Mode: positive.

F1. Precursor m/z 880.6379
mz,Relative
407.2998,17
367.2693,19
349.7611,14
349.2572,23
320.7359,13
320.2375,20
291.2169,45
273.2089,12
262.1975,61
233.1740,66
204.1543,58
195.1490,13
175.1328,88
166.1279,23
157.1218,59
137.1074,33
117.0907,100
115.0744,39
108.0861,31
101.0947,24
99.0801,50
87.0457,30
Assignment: Low-mass fragments fit 137.1074 C8H13N2+, 117.0907 C6H13O2+, 99.0801 C6H11O+. Formula: undetermined. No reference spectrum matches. Retention 9.0 min.

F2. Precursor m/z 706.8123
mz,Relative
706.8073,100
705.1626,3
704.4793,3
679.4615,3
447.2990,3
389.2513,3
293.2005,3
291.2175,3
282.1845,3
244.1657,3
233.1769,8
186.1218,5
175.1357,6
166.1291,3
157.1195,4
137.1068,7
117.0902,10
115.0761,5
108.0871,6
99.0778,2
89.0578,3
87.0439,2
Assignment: Low-mass fragments fit 137.1068 C8H13N2+, 87.0439 C4H7O2+. Formula: undetermined. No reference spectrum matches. Retention 9.1 min.

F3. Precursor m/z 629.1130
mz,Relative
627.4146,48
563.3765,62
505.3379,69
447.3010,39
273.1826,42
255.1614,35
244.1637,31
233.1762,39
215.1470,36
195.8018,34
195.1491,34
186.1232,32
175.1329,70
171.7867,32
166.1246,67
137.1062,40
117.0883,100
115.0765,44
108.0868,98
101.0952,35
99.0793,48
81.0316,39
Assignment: Formula: undetermined. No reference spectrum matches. Retention 9.1 min.

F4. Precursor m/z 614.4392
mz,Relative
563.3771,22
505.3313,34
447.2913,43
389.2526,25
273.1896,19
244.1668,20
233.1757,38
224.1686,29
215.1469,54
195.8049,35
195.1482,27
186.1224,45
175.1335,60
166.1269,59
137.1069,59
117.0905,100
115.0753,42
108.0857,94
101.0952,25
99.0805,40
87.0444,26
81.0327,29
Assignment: Low-mass fragments fit 137.1069 C8H13N2+, 115.0753 C6H11O2+, 99.0805 C6H11O+, 87.0444 C4H7O2+. Formula: undetermined. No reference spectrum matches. Retention 9.2 min.

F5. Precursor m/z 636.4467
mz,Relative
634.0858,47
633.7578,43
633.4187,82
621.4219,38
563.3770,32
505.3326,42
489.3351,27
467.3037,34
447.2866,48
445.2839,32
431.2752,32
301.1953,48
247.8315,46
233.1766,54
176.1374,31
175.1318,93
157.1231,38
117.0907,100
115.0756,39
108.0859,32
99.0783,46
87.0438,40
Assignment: Low-mass fragments fit 117.0907 C6H13O2+, 115.0756 C6H11O2+, 87.0438 C4H7O2+. Formula: undetermined. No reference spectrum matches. Retention 9.0 min.

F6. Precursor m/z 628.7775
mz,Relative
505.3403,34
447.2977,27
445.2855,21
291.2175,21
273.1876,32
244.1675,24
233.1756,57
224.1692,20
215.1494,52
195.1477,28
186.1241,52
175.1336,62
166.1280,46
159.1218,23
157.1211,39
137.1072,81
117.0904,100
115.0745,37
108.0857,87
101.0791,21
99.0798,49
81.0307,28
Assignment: Low-mass fragments fit 137.1072 C8H13N2+. Formula: undetermined. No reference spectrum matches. Retention 9.1 min.

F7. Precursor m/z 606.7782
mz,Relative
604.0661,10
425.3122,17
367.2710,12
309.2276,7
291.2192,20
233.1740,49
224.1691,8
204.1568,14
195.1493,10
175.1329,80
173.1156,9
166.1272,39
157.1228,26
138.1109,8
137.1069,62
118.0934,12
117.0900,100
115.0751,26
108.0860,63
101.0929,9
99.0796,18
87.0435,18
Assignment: Low-mass fragments fit 157.1228 C9H17O2+, 137.1069 C8H13N2+, 115.0751 C6H11O2+, 87.0435 C4H7O2+. Formula: undetermined. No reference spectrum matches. Retention 9.2 min.

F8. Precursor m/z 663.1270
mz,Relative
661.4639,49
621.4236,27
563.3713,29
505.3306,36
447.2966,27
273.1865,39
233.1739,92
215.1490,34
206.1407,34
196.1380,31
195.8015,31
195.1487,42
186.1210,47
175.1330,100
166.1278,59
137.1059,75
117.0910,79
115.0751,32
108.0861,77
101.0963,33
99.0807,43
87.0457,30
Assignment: Low-mass fragments fit 117.0910 C6H13O2+, 115.0751 C6H11O2+, 101.0963 C6H13O+, 99.0807 C6H11O+. Formula: undetermined. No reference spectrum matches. Retention 9.2 min.

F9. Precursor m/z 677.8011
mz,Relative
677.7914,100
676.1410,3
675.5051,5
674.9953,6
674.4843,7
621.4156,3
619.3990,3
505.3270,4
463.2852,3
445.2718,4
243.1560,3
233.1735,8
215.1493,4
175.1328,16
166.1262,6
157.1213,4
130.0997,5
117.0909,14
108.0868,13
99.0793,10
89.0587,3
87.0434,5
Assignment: Low-mass fragments fit 117.0909 C6H13O2+, 87.0434 C4H7O2+. Formula: undetermined. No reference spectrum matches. Retention 9.1 min.

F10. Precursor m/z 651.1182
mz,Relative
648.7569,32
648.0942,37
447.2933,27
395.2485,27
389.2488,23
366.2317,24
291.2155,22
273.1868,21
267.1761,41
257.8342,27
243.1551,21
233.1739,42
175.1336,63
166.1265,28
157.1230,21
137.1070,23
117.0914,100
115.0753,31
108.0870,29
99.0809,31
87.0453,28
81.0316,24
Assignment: Low-mass fragments fit 137.1070 C8H13N2+, 117.0914 C6H13O2+, 115.0753 C6H11O2+, 99.0809 C6H11O+. Formula: undetermined. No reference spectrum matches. Retention 9.0 min.

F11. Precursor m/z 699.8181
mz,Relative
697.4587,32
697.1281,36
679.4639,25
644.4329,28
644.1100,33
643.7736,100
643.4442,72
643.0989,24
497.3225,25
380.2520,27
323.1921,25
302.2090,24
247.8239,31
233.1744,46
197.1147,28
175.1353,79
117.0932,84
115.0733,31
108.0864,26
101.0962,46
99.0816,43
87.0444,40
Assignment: Low-mass fragments fit 101.0962 C6H13O+, 87.0444 C4H7O2+. Formula: undetermined. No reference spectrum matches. Retention 9.1 min.

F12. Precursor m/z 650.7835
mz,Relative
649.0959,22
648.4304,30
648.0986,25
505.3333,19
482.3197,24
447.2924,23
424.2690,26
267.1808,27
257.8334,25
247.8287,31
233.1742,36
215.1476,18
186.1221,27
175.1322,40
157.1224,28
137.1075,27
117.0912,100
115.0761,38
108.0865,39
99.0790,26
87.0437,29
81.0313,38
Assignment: Low-mass fragments fit 157.1224 C9H17O2+, 137.1075 C8H13N2+, 117.0912 C6H13O2+, 87.0437 C4H7O2+. Formula: undetermined. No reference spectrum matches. Retention 9.0 min.

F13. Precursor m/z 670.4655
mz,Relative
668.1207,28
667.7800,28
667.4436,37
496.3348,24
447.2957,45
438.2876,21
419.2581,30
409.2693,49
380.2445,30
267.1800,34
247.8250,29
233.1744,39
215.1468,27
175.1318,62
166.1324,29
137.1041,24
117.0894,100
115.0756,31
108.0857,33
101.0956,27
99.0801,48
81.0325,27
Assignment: Low-mass fragments fit 115.0756 C6H11O2+, 99.0801 C6H11O+. Formula: undetermined. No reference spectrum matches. Retention 9.2 min.

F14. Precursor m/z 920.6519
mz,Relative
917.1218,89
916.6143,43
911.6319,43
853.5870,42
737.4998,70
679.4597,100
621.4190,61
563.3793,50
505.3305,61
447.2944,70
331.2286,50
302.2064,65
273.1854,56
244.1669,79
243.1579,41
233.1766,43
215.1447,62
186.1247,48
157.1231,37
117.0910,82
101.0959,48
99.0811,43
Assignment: Low-mass fragments fit 117.0910 C6H13O2+, 101.0959 C6H13O+. Formula: undetermined. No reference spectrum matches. Retention 9.2 min.

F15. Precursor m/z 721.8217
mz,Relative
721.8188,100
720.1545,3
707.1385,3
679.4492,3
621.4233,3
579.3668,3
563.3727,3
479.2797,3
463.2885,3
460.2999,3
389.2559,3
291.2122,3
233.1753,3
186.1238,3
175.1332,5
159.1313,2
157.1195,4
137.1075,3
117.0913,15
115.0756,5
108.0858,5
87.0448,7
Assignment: Low-mass fragments fit 137.1075 C8H13N2+, 117.0913 C6H13O2+, 115.0756 C6H11O2+. Formula: undetermined. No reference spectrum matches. Retention 9.1 min.

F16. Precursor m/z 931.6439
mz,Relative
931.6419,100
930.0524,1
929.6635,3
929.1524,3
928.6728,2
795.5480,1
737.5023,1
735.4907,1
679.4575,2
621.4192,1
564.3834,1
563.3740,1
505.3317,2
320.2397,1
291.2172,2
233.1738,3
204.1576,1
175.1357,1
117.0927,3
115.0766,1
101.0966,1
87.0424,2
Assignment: Low-mass fragments fit 101.0966 C6H13O+. Formula: undetermined. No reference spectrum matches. Retention 9.1 min.

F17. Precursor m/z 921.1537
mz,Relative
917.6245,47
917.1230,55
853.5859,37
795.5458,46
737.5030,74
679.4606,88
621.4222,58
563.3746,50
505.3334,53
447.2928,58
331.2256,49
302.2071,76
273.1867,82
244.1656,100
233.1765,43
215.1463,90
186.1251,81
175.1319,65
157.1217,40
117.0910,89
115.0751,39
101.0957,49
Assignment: Low-mass fragments fit 117.0910 C6H13O2+, 115.0751 C6H11O2+, 101.0957 C6H13O+. Formula: undetermined. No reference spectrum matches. Retention 9.2 min.

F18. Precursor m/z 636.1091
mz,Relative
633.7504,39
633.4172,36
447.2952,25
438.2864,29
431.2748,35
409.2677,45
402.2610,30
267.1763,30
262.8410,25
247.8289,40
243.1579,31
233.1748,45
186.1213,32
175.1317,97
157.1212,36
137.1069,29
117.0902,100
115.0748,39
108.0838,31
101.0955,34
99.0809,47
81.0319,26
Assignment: Low-mass fragments fit 137.1069 C8H13N2+, 99.0809 C6H11O+. Formula: undetermined. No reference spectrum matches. Retention 9.1 min.

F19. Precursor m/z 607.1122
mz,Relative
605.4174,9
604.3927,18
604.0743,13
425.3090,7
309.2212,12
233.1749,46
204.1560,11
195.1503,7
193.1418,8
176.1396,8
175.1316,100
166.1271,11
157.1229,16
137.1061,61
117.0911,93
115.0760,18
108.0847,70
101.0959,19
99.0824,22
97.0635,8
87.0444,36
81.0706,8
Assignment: Low-mass fragments fit 117.0911 C6H13O2+, 101.0959 C6H13O+, 87.0444 C4H7O2+. Formula: undetermined. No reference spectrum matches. Retention 9.2 min.

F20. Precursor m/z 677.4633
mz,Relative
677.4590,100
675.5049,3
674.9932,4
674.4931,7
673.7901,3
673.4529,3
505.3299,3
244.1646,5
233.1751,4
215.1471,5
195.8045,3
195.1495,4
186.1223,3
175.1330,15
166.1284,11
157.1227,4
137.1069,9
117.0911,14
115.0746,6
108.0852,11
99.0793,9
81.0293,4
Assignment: Low-mass fragments fit 157.1227 C9H17O2+, 137.1069 C8H13N2+, 117.0911 C6H13O2+. Formula: undetermined. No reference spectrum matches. Retention 9.2 min.

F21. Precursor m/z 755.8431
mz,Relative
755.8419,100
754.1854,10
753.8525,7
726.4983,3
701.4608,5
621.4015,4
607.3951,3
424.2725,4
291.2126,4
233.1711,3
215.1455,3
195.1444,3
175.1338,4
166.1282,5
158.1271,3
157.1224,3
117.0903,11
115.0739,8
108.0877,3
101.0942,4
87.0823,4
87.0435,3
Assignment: Low-mass fragments fit 157.1224 C9H17O2+, 87.0435 C4H7O2+. Formula: undetermined. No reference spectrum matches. Retention 9.2 min.

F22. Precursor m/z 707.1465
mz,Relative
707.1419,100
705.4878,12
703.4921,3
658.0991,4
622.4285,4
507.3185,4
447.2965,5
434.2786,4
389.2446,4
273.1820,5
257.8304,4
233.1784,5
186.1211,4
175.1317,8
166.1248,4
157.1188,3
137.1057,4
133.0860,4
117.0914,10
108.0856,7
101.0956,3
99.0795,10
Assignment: Low-mass fragments fit 133.0860 C6H13O3+, 117.0914 C6H13O2+. Formula: undetermined. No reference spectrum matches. Retention 9.1 min.
